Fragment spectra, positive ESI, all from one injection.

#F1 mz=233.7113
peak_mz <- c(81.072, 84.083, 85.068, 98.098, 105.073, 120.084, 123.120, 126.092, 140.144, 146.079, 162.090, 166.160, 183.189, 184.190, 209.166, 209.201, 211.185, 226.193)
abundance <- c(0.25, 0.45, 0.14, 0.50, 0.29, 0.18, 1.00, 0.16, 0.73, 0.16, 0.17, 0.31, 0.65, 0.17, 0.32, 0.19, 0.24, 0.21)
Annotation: No confident formula. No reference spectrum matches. Retention time: 2.3 min.

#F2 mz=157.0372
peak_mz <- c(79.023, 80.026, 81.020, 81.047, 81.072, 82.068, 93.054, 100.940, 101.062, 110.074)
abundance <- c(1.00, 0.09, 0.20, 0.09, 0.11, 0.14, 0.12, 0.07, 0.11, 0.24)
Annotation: Possibly a dimer of the ion at 79.023. By mass alone: 93.054 C3H9O3+. No confident formula. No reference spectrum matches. Retention time: 0.5 min.

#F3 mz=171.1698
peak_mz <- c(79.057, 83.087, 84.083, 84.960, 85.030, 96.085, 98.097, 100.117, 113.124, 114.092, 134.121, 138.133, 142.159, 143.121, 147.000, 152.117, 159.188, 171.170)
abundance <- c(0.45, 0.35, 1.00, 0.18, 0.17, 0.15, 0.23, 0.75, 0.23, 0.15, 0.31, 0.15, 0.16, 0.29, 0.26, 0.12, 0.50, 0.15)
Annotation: No confident formula. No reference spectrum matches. Retention time: 2.3 min.

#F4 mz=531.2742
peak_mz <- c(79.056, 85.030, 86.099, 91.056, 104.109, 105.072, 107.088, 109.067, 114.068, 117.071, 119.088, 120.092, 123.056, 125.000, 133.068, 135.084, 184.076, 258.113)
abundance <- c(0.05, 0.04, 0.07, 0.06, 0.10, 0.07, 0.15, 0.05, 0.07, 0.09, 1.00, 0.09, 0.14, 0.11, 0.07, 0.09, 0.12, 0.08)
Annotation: By mass alone: 117.071 C9H9+, 104.109 C5H14NO+. No confident formula. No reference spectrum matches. Retention time: 3.3 min.

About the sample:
Sample origin: Mus musculus
Instrument: maXis
Sample: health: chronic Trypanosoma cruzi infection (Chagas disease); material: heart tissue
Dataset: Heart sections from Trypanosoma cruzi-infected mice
